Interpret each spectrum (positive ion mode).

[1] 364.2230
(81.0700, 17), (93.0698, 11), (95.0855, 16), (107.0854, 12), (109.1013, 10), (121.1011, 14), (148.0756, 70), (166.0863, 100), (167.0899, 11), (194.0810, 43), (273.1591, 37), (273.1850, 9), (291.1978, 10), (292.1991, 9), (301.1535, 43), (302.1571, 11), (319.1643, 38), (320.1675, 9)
Tentative formulas, best first: C19H30N3O4+ 0.50. Losses from the precursor: C2H7N to 319.1643, C3H9NO2 to 273.1591. Small ions: 109.1013 C8H13+, 107.0854 C8H11+, 95.0855 C7H11+, 93.0698 C7H9+, 81.0700 C6H9+. RT = 179 s

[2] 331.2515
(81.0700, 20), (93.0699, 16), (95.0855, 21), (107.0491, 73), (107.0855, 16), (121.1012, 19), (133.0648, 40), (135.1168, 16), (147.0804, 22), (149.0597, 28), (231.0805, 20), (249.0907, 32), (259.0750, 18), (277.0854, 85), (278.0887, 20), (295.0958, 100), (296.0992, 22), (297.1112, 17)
Small ions: 107.0855 C8H11+, 107.0491 C7H7O+, 95.0855 C7H11+, 93.0699 C7H9+, 81.0700 C6H9+. RT = 183 s

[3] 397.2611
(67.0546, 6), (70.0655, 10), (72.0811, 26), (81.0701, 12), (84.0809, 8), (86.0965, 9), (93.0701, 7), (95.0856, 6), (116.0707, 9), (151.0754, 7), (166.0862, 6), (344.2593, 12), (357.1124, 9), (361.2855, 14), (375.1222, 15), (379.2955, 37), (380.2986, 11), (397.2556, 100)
Losses from the precursor: HCl to 361.2855. Small ions: 116.0707 C5H10NO2+, 95.0856 C7H11+, 93.0701 C7H9+, 86.0965 C5H12N+, 84.0809 C5H10N+, 81.0701 C6H9+, 72.0811 C4H10N+, 70.0655 C4H8N+, 67.0546 C5H7+. RT = 179 s

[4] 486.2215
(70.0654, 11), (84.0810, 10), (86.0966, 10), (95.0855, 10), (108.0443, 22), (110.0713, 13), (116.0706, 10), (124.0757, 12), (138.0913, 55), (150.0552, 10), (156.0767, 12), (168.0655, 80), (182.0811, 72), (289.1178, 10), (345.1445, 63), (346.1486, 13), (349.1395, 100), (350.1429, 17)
Small ions: 168.0655 C8H10NO3+, 156.0767 C6H10N3O2+, 138.0913 C8H12NO+, 124.0757 C7H10NO+, 116.0706 C5H10NO2+, 108.0443 C6H6NO+, 95.0855 C7H11+, 86.0966 C5H12N+, 84.0810 C5H10N+, 70.0654 C4H8N+. RT = 182 s

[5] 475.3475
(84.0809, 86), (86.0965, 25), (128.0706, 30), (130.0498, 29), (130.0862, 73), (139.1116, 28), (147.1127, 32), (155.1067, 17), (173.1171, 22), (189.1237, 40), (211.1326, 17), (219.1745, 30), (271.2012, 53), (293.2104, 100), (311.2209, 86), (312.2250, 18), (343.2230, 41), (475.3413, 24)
Best ion formula, uncertain: C23H47N4O6+. Another ion of the same compound would help confirm this. RT = 180 s.
Assigned peaks: 84.0809 C5H10N+; 86.0965 C5H12N+; 128.0706 C6H10NO2+; 130.0498 C5H8NO3+; 130.0862 C6H12NO2+; 139.1116 C9H15O+; 147.1127 C6H15N2O2+; 155.1067 C9H15O2+; 173.1171 C9H17O3+; 189.1237 C8H17N2O3+; 211.1326 C12H19O3+; 219.1745 C15H23O+; 271.2012 C14H27N2O3+; 311.2209 C18H31O4+; 343.2230 C17H31N2O5+

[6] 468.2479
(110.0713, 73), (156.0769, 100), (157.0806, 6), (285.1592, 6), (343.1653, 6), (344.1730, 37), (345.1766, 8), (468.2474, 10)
Best ion formula, uncertain: C26H34N3O5+. May be an in-source fragment. RT = 179 s.
Assigned peaks: 110.0713 C5H8N3+; 156.0769 C6H10N3O2+; 285.1592 C17H21N2O2+; 343.1653 C19H23N2O4+; 344.1730 C19H24N2O4+•; 468.2474 C26H34N3O5+ (precursor)

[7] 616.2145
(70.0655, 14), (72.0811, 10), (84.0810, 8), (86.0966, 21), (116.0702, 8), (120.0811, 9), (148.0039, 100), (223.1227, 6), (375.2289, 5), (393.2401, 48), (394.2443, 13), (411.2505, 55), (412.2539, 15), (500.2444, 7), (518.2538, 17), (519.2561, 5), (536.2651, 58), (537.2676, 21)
Small ions: 120.0811 C8H10N+, 116.0702 C5H10NO2+, 86.0966 C5H12N+, 84.0810 C5H10N+, 72.0811 C4H10N+, 70.0655 C4H8N+. RT = 179 s

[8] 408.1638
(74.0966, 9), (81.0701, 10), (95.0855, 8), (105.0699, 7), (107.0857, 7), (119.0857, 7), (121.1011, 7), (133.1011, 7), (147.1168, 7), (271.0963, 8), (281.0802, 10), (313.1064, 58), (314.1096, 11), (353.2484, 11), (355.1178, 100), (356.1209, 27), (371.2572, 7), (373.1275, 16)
Likely formula C20H22O8 ([M+NH4]+, ion C20H26NO8+). RT = 182 s.
Possible structures for C20H22O8 [M+NH4]+ (probability): 0.43 COc1cc(CCC(=O)O)cc(-c2cc(CCC(=O)O)cc(OC)c2O)c1O; 0.05 COc1ccc(-c2c(C(=O)O)cc(OC)c(OC)c2OC)c(CCC(=O)O)c1; 0.52 something else
Assigned peaks: 81.0701 C6H9+; 95.0855 C7H11+; 105.0699 C8H9+; 107.0857 C8H11+; 119.0857 C9H11+; 147.1168 C11H15+; 271.0963 C16H15O4+; 281.0802 C17H13O4+; 313.1064 C18H17O5+; 355.1178 C20H19O6+; 373.1275 C20H21O7+

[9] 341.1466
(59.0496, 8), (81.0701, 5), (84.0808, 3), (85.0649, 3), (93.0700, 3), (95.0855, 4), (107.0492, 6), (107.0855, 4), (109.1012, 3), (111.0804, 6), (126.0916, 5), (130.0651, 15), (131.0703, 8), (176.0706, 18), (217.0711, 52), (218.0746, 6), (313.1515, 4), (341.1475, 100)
Best ion formula, uncertain: C17H22N2NaO4+. Another ion of the same compound would help confirm this. RT = 179 s.
Assigned peaks: 59.0496 C3H7O+; 81.0701 C6H9+; 84.0808 C5H10N+; 85.0649 C5H9O+; 93.0700 C7H9+; 95.0855 C7H11+; 107.0492 C7H7O+; 107.0855 C8H11+; 109.1012 C8H13+; 111.0804 C7H11O+; 126.0916 C7H12NO+; 130.0651 C9H8N+; 176.0706 C10H10NO2+; 217.0711 C10H12NNaO3+•; 313.1515 C16H22N2NaO3+; 341.1475 C17H22N2NaO4+ (precursor)

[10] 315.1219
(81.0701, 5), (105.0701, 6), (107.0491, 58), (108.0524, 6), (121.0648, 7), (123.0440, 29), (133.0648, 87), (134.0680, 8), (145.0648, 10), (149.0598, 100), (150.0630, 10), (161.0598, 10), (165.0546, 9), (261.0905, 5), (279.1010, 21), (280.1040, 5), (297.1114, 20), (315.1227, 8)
Likely formula C18H18O5 ([M+H]+, ion C18H19O5+). RT = 182 s.
Possible structures for C18H18O5 [M+H]+ (probability): 0.23 4-Hydroxyenterolactone, O=C1OCC(Cc2cccc(O)c2)C1Cc1ccc(O)c(O)c1; 0.20 4'-Hydroxyenterolactone, O=C1OCC(Cc2ccc(O)c(O)c2)C1Cc1cccc(O)c1; 0.06 5-Hydroxyenterolactone, O=C1OCC(Cc2cccc(O)c2)C1Cc1cc(O)cc(O)c1; 0.05 2'-Hydroxyenterolactone, O=C1OCC(Cc2cccc(O)c2O)C1Cc1cccc(O)c1; 0.46 something else
Assigned peaks: 81.0701 C6H9+; 105.0701 C8H9+; 107.0491 C7H7O+; 121.0648 C8H9O+; 123.0440 C7H7O2+; 133.0648 C9H9O+; 145.0648 C10H9O+; 149.0598 C9H9O2+; 161.0598 C10H9O2+; 165.0546 C9H9O3+; 261.0905 C18H13O2+; 279.1010 C18H15O3+; 297.1114 C18H17O4+; 315.1227 C18H19O5+ (precursor)

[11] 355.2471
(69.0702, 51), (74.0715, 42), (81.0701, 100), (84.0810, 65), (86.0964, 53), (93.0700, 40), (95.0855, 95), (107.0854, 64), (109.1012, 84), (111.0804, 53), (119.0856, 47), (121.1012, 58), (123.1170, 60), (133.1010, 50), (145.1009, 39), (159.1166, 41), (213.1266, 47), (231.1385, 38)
Small ions: 159.1166 C12H15+, 145.1009 C11H13+, 123.1170 C9H15+, 119.0856 C9H11+, 111.0804 C7H11O+, 109.1012 C8H13+, 107.0854 C8H11+, 95.0855 C7H11+, 93.0700 C7H9+, 86.0964 C5H12N+, 84.0810 C5H10N+, 81.0701 C6H9+, 74.0715 C2H8N3+, 69.0702 C5H9+. RT = 181 s

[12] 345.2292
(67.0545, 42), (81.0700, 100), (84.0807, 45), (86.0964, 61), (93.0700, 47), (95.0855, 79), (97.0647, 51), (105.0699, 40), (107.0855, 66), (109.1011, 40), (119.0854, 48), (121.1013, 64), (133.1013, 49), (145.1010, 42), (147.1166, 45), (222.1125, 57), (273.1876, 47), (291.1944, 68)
Small ions: 147.1166 C11H15+, 145.1010 C11H13+, 119.0854 C9H11+, 109.1011 C8H13+, 107.0855 C8H11+, 105.0699 C8H9+, 95.0855 C7H11+, 93.0700 C7H9+, 86.0964 C5H12N+, 84.0807 C5H10N+, 81.0700 C6H9+, 67.0545 C5H7+. RT = 181 s

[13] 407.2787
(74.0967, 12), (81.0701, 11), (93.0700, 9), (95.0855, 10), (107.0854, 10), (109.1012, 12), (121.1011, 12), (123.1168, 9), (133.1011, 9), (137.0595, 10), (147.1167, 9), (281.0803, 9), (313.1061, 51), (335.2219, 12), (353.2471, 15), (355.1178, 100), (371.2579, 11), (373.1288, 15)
Likely formula C24H38O5 ([M+H]+, ion C24H39O5+). Some main peaks are unassigned, so the spectrum may be mixed. RT = 182 s

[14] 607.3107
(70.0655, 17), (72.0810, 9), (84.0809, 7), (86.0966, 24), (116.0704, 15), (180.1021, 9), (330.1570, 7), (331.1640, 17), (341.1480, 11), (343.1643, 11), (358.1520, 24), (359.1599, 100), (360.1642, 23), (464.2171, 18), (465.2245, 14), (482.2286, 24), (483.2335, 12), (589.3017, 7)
Likely formula C33H42N4O7 ([M+H]+, ion C33H43N4O7+). RT = 181 s.
Assigned peaks: 70.0655 C4H8N+; 72.0810 C4H10N+; 84.0809 C5H10N+; 86.0966 C5H12N+; 116.0704 C5H10NO2+; 180.1021 C10H14NO2+; 331.1640 C18H23N2O4+; 341.1480 C19H21N2O4+; 343.1643 C19H23N2O4+; 358.1520 C19H22N2O5+•; 359.1599 C19H23N2O5+; 464.2171 C26H30N3O5+; 482.2286 C26H32N3O6+; 589.3017 C33H41N4O6+

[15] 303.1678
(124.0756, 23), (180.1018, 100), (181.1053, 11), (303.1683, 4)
Best ion formula, uncertain: C17H23N2O3+. RT = 178 s.
Assigned peaks: 124.0756 C7H10NO+; 180.1018 C10H14NO2+; 303.1683 C17H23N2O3+ (precursor)

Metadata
Organism: Mus musculus
MS platform: Q Exactive
Preparation in this study: C18 reversed-phase UHPLC with Thermo Q Exactive, positive polarity LC-MS/MS.
Study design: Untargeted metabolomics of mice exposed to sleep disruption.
Strain: C57BL/6N
Treatment: sleep disruption (group not specified)
Method: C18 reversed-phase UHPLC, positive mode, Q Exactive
Dataset: ONR MouseStudy
MassIVE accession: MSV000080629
